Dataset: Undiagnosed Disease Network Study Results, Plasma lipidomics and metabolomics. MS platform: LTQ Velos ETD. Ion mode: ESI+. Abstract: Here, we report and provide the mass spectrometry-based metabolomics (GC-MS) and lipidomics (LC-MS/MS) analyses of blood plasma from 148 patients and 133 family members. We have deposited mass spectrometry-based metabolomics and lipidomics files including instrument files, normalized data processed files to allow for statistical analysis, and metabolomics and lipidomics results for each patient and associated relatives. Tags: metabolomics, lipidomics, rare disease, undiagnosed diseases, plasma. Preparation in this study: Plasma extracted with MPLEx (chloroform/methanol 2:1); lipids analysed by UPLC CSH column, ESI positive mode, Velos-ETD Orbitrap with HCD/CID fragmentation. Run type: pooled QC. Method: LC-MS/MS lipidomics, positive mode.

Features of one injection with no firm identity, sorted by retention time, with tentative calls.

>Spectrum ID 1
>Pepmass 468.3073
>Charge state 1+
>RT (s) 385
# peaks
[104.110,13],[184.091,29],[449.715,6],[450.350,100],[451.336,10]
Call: Ion formula C22H47NO7P+; adduct and structure open. This scan alone may not settle the call. Some main peaks are unassigned, so the spectrum may be mixed.

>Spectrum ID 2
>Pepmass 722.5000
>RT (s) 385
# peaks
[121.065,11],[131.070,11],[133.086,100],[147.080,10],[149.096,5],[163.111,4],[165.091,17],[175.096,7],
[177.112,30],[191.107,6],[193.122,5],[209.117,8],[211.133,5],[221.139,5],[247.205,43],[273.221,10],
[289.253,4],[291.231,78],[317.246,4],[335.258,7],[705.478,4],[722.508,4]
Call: Tentatively CCCCCCCCCc1ccc(OCCOCCOCCOCCOCCOCCOCCOCCOCCOCCOCCO)cc1 or a related isomer (C37H68O12, [M+NH4]+). Likely class: Phenol ethers. (p = 0.53).
Peak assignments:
  m/z 121.065 C8H9O+
  m/z 131.070 C6H11O3+
  m/z 133.086 C6H13O3+
  m/z 147.080 C10H11O+
  m/z 149.096 C10H13O+
  m/z 165.091 C10H13O2+
  m/z 175.096 C8H15O4+
  m/z 177.112 C8H17O4+
  m/z 191.107 C12H15O2+
  m/z 193.122 C12H17O2+
  m/z 209.117 C12H17O3+
  m/z 211.133 C12H19O3+
  m/z 221.139 C10H21O5+
  m/z 247.205 C17H27O+
  m/z 273.221 C19H29O+
  m/z 291.231 C19H31O2+
  m/z 335.258 C21H35O3+
  m/z 722.508 C37H72NO12+ precursor
Candidates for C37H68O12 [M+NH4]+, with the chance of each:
  CCCCCCCCCc1ccc(OCCOCCOCCOCCOCCOCCOCCOCCOCCOCCOCCO)cc1 (39%)
  CCCCCCC(C)(C)c1ccc(OCCOCCOCCOCCOCCOCCOCCOCCOCCOCCOCCO)cc1 (5%)
  CCC(C)CCC(CC)c1ccc(OCCOCCOCCOCCOCCOCCOCCOCCOCCOCCOCCO)cc1 (5%)
  CCCCCC(C)(CC)c1ccc(OCCOCCOCCOCCOCCOCCOCCOCCOCCOCCOCCO)cc1 (4%)
  none of these (47%)

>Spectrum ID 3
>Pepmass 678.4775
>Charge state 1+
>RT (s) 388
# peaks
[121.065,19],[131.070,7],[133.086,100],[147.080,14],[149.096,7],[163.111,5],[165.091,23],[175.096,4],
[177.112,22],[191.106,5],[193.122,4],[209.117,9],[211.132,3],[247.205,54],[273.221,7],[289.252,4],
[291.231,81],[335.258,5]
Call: Tentatively CCCCCCCCCc1ccc(OCCOCCOCCOCCOCCOCCOCCOCCOCCOCCO)cc1 or a related isomer (C35H64O11, [M+NH4]+). (p = 0.53).
Peak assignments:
  m/z 121.065 C8H9O+
  m/z 131.070 C6H11O3+
  m/z 133.086 C6H13O3+
  m/z 147.080 C10H11O+
  m/z 149.096 C10H13O+
  m/z 163.111 C11H15O+
  m/z 165.091 C10H13O2+
  m/z 175.096 C8H15O4+
  m/z 177.112 C8H17O4+
  m/z 191.106 C12H15O2+
  m/z 193.122 C12H17O2+
  m/z 209.117 C12H17O3+
  m/z 247.205 C17H27O+
  m/z 273.221 C19H29O+
  m/z 291.231 C19H31O2+
  m/z 335.258 C21H35O3+
Candidates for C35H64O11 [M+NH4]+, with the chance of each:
  CCCCCCCCCc1ccc(OCCOCCOCCOCCOCCOCCOCCOCCOCCOCCO)cc1 (34%)
  CC(C)CC(C)CC(C)c1ccc(OCCOCCOCCOCCOCCOCCOCCOCCOCCOCCO)cc1 (6%)
  CCC(C)CCC(CC)c1ccc(OCCOCCOCCOCCOCCOCCOCCOCCOCCOCCO)cc1 (6%)
  CCCCCCC(C)(C)c1ccc(OCCOCCOCCOCCOCCOCCOCCOCCOCCOCCO)cc1 (4%)
  CC(C)CCCCCCc1ccc(OCCOCCOCCOCCOCCOCCOCCOCCOCCOCCO)cc1 (3%)
  none of these (47%)

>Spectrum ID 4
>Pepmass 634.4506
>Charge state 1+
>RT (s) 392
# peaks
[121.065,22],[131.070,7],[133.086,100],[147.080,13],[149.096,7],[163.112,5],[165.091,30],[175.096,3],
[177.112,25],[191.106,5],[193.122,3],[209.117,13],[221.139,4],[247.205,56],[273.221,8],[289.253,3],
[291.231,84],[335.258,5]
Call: Tentatively Nonoxynol-9, CCCCCCCCCc1ccc(OCCOCCOCCOCCOCCOCCOCCOCCOCCO)cc1 (C33H60O10, [M+NH4]+). (p = 0.52).
Peak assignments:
  m/z 121.065 C8H9O+
  m/z 131.070 C6H11O3+
  m/z 133.086 C6H13O3+
  m/z 147.080 C10H11O+
  m/z 149.096 C10H13O+
  m/z 163.112 C11H15O+
  m/z 165.091 C10H13O2+
  m/z 177.112 C8H17O4+
  m/z 191.106 C12H15O2+
  m/z 209.117 C12H17O3+
  m/z 247.205 C17H27O+
  m/z 273.221 C19H29O+
  m/z 291.231 C19H31O2+
  m/z 335.258 C21H35O3+
Candidates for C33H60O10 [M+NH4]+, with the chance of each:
  Nonoxynol-9, CCCCCCCCCc1ccc(OCCOCCOCCOCCOCCOCCOCCOCCOCCO)cc1 (52%)
  CCC(C)CCC(CC)c1ccc(OCCOCCOCCOCCOCCOCCOCCOCCOCCO)cc1 (7%)
  CCC(C)CC(C)(CC)c1ccc(OCCOCCOCCOCCOCCOCCOCCOCCOCCO)cc1 (6%)
  CCCCCCC(C)(C)c1ccc(OCCOCCOCCOCCOCCOCCOCCOCCOCCO)cc1 (5%)
  none of these (30%)

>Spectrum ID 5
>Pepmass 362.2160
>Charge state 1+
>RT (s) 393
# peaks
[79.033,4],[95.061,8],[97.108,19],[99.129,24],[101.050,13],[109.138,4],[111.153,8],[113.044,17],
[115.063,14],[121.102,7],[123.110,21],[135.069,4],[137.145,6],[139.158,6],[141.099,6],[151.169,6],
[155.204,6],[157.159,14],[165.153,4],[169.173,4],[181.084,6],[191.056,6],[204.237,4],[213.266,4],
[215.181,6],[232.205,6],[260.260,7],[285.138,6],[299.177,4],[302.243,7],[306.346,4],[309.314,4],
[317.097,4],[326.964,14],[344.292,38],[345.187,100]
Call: Ion formula C17H32NO7+; adduct and structure open. This scan alone may not settle the call.

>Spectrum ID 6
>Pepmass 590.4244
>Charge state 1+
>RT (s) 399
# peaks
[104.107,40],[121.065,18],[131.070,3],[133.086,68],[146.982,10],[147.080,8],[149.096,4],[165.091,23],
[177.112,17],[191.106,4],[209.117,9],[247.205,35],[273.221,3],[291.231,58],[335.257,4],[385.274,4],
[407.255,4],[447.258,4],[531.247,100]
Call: Ion formula C31H60NO9+; adduct and structure open. (p = 0.98).
Peak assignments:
  m/z 121.065 C8H9O+
  m/z 147.080 C10H11O+
  m/z 149.096 C10H13O+
  m/z 165.091 C10H13O2+
  m/z 209.117 C12H17O3+
  m/z 247.205 C17H27O+
  m/z 291.231 C19H31O2+

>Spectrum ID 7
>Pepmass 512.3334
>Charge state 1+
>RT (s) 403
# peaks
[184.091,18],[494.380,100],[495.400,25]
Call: Ion formula C24H51NO8P+; adduct and structure open. This scan alone may not settle the call. Some main peaks are unassigned, so the spectrum may be mixed.

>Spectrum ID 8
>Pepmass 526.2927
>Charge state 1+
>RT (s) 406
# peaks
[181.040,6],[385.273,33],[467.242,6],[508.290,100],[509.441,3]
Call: Ion formula probably C30H36N7O2+. This scan alone may not settle the call.

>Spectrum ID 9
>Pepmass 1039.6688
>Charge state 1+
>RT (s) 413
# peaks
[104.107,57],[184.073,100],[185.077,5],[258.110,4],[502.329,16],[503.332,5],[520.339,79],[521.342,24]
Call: Ion formula probably C52H101N2O14P2+. (p = 0.84).
Peak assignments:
  m/z 104.107 C5H14NO+
  m/z 184.073 C5H15NO4P+

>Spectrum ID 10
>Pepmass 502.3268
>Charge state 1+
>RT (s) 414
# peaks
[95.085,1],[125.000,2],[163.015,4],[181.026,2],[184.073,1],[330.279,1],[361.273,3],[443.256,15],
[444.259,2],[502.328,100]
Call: Ion formula probably C26H49NO6P+. (p = 0.88).
Peak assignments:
  m/z 125.000 C2H6O4P+
  m/z 163.015 C5H8O4P+
  m/z 181.026 C5H10O5P+
  m/z 184.073 C5H15NO4P+
  m/z 361.273 C23H37O3+
  m/z 443.256 C23H40O6P+ (loss of C3H9N)
  m/z 502.328 C26H49NO6P+ precursor

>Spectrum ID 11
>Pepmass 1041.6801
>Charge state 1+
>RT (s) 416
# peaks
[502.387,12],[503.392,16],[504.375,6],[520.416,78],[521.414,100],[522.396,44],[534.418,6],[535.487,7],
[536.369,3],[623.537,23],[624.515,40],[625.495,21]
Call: Ion formula probably C52H101N2O14P2+. What was isolated is the M+2 isotope of that ion.

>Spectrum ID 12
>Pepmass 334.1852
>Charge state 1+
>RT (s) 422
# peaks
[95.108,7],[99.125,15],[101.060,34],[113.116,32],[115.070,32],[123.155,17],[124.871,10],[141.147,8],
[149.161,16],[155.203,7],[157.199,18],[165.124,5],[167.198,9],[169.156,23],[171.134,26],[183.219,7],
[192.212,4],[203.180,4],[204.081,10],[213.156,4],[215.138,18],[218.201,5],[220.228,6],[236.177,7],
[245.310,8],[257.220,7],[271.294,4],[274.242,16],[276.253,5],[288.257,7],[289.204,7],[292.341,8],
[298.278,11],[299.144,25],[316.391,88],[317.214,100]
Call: Ion formula C15H28NO7+; adduct and structure open. This scan alone may not settle the call.

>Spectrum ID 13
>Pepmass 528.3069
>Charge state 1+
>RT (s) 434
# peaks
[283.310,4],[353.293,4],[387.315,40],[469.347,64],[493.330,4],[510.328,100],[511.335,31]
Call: Ion formula C27H47NO7P+; adduct and structure open. This scan alone may not settle the call.

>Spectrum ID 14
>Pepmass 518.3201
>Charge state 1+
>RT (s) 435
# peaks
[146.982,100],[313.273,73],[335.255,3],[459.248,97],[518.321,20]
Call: A weak lead: LPC 16:0, C24H50NO7P, [M+Na]+. (p = 0.64).
Peak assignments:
  m/z 146.982 C2H5NaO4P+
  m/z 313.273 C19H37O3+
  m/z 459.248 C21H41NaO7P+ (loss of C3H9N)
  m/z 518.321 C24H50NNaO7P+ precursor

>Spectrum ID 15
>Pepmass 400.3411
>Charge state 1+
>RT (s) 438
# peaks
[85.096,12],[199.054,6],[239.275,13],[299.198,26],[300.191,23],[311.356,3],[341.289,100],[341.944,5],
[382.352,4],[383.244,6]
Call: Ion formula C23H46NO4+; adduct and structure open. This scan alone may not settle the call. Some main peaks are unassigned, so the spectrum may be mixed.
